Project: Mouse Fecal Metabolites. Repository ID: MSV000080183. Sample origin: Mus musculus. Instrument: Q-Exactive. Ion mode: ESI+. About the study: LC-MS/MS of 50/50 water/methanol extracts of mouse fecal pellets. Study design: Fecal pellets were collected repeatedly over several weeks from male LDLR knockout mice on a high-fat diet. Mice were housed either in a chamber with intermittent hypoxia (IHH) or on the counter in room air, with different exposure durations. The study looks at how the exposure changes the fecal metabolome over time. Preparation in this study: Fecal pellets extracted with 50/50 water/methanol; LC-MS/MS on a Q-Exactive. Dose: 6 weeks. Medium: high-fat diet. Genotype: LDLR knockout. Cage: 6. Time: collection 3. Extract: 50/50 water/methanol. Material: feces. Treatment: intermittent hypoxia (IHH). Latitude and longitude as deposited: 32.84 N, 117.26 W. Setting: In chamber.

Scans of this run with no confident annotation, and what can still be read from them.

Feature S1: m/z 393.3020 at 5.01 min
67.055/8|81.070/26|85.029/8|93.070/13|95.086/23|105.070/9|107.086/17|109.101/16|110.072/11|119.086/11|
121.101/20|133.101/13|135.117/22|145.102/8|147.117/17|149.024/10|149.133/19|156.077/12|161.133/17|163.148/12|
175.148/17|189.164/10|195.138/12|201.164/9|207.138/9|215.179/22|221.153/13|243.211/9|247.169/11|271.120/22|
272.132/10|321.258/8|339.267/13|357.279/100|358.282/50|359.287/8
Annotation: Ion C24H41O4+, likely [M+H]+ of C24H40O4; structure open. (p = 0.92).
Peak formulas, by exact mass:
357.279 = C24H37O2+
339.267 = C24H35O+
321.258 = C24H33+
247.169 = C16H23O2+
243.211 = C18H27+
221.153 = C14H21O2+
215.179 = C16H23+
207.138 = C13H19O2+
201.164 = C15H21+
195.138 = C12H19O2+
189.164 = C14H21+
175.148 = C13H19+
163.148 = C12H19+
161.133 = C12H17+
149.133 = C11H17+
149.024 = C8H5O3+
147.117 = C11H15+
145.102 = C11H13+
135.117 = C10H15+
133.101 = C10H13+
121.101 = C9H13+
119.086 = C9H11+
109.101 = C8H13+
107.086 = C8H11+
105.070 = C8H9+
95.086 = C7H11+
93.070 = C7H9+
85.029 = C4H5O2+
81.070 = C6H9+
67.055 = C5H7+
Structure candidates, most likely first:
Hyodeoxycholic acid, CC(CCC(=O)O)C1CCC2C3CC(O)C4CC(O)CCC4(C)C3CCC12C as [M+H]+ (0.07)
1beta,3alpha-Dihydroxy-5beta-cholan-24-oic Acid, CC(CCC(=O)O)C1CCC2C3CCC4CC(O)CC(O)C4(C)C3CCC12C as [M+H]+ (0.06)
Deoxycholic acid, CC(CCC(=O)O)C1CCC2C3CCC4CC(O)CCC4(C)C3CC(O)C12C as [M+H]+ (0.06)
CC(CCC(=O)O)C1CCC(C)C2C(O)CC3CC(O)CCC3(C)C2CC(O)C1 as [M+H-H2O]+ (0.06)
CC(CCC(=O)O)C1CCC2C3CCC4CC(O)CCC4(C)C3C(O)CC12C as [M+H]+ (0.05)
not listed (0.70)

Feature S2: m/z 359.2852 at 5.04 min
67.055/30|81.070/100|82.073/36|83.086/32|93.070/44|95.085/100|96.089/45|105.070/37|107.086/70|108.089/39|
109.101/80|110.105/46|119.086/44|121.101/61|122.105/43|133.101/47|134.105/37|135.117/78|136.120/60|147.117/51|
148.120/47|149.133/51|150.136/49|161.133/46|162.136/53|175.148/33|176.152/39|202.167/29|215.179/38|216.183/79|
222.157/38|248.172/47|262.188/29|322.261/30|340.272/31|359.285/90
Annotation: Small ions: 149.133 C11H17+, 147.117 C11H15+, 135.117 C10H15+, 133.101 C10H13+, 121.101 C9H13+, 119.086 C9H11+, 109.101 C8H13+, 107.086 C8H11+, 105.070 C8H9+, 95.085 C7H11+, 93.070 C7H9+, 83.086 C6H11+, 81.070 C6H9+, 67.055 C5H7+.

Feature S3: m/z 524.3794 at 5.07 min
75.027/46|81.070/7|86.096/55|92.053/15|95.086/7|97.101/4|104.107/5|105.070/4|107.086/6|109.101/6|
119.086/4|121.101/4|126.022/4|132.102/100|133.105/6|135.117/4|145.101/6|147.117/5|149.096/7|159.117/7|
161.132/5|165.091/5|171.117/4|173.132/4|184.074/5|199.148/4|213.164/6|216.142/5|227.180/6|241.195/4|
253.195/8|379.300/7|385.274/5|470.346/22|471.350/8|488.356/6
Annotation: Ion C30H54NO4S+, likely [M+H]+ of C30H53NO4S; structure open. Class: Steroids and steroid derivatives. A better scan would help confirm this. (p = 0.85).
Peak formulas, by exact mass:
488.356 = C30H50NO2S+
470.346 = C30H48NOS+
379.300 = C27H39O+
253.195 = C19H25+
227.180 = C17H23+
216.142 = C11H22NOS+
213.164 = C16H21+
173.132 = C13H17+
171.117 = C13H15+
165.091 = C10H13O2+
161.132 = C12H17+
159.117 = C12H15+
149.096 = C10H13O+
147.117 = C11H15+
145.101 = C11H13+
132.102 = C6H14NO2+
121.101 = C9H13+
109.101 = C8H13+
107.086 = C8H11+
105.070 = C8H9+
104.107 = C5H14NO+
95.086 = C7H11+
92.053 = C3H10NS+
86.096 = C5H12N+
81.070 = C6H9+
75.027 = C3H7S+
Structure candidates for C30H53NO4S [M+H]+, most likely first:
CSCCNC(=O)C(C)CCCC(C)C1CCC2C3C(O)CC4CC(O)CCC4(C)C3CC(O)C12C (in silico) (0.17)
not listed (0.83)

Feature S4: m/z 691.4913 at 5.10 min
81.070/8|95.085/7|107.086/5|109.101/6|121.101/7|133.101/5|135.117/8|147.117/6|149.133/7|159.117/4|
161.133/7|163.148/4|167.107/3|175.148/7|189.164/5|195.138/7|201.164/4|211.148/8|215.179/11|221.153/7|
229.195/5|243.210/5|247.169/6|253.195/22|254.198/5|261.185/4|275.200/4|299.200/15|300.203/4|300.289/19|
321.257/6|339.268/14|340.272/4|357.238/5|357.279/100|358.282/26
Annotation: Small ions: 161.133 C12H17+, 149.133 C11H17+, 147.117 C11H15+, 135.117 C10H15+, 121.101 C9H13+, 109.101 C8H13+, 107.086 C8H11+, 95.085 C7H11+, 81.070 C6H9+.

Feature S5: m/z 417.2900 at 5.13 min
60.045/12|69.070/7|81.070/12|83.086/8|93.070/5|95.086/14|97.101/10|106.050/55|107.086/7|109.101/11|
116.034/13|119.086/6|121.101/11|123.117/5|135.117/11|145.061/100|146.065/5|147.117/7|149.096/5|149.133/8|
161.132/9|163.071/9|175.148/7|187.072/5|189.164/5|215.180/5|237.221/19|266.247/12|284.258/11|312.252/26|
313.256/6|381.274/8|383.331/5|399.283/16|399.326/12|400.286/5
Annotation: Small ions: 161.132 C12H17+, 149.133 C11H17+, 147.117 C11H15+, 135.117 C10H15+, 123.117 C9H15+, 121.101 C9H13+, 119.086 C9H11+, 116.034 C4H6NO3+, 109.101 C8H13+, 107.086 C8H11+, 106.050 C3H8NO3+, 97.101 C7H13+, 95.086 C7H11+, 93.070 C7H9+, 83.086 C6H11+, 81.070 C6H9+, 69.070 C5H9+, 60.045 C2H6NO+. Ranked ion formulas (unconfirmed): C21H42N2O4P+ (score 0.22, explains 91%).

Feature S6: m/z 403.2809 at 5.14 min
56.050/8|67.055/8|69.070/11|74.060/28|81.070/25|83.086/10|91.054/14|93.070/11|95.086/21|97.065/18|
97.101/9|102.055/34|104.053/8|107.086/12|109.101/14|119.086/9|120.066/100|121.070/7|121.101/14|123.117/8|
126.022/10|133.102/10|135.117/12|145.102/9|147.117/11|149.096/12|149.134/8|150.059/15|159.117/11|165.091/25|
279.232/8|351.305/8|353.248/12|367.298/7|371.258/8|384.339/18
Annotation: Tentative composition C25H39O4+. A better scan would help confirm this. (p = 0.80).
Peak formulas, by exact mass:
371.258 = C24H35O3+
353.248 = C24H33O2+
279.232 = C18H31O2+
165.091 = C10H13O2+
159.117 = C12H15+
149.096 = C10H13O+
147.117 = C11H15+
145.102 = C11H13+
135.117 = C10H15+
133.102 = C10H13+
123.117 = C9H15+
121.101 = C9H13+
119.086 = C9H11+
109.101 = C8H13+
107.086 = C8H11+
97.101 = C7H13+
97.065 = C6H9O+
95.086 = C7H11+
93.070 = C7H9+
91.054 = C7H7+
83.086 = C6H11+
81.070 = C6H9+
69.070 = C5H9+
67.055 = C5H7+

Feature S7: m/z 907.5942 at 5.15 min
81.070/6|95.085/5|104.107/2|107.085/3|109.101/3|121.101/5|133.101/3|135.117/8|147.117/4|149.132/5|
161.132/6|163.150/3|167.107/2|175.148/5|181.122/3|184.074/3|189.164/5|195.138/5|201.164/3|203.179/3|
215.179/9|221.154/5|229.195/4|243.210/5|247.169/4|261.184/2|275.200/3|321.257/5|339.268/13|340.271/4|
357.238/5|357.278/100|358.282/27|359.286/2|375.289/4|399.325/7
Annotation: Small ions: 161.132 C12H17+, 149.132 C11H17+, 135.117 C10H15+, 81.070 C6H9+.

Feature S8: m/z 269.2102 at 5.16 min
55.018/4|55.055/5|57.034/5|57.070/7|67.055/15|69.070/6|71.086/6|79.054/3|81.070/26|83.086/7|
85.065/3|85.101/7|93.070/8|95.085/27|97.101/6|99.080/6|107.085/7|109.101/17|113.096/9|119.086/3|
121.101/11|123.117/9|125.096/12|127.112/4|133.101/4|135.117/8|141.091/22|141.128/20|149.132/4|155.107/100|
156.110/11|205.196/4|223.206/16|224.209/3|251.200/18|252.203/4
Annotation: Tentatively the lipid FA 16:2;O (C16H28O3, [M+H]+). (p = 0.54).
Peak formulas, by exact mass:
251.200 = C16H27O2+
223.206 = C15H27O+
155.107 = C9H15O2+
149.132 = C11H17+
141.128 = C9H17O+
141.091 = C8H13O2+
135.117 = C10H15+
127.112 = C8H15O+
125.096 = C8H13O+
123.117 = C9H15+
121.101 = C9H13+
113.096 = C7H13O+
109.101 = C8H13+
107.085 = C8H11+
99.080 = C6H11O+
97.101 = C7H13+
95.085 = C7H11+
93.070 = C7H9+
85.101 = C6H13+
83.086 = C6H11+
81.070 = C6H9+
71.086 = C5H11+
69.070 = C5H9+
67.055 = C5H7+
57.070 = C4H9+
57.034 = C3H5O+
55.055 = C4H7+
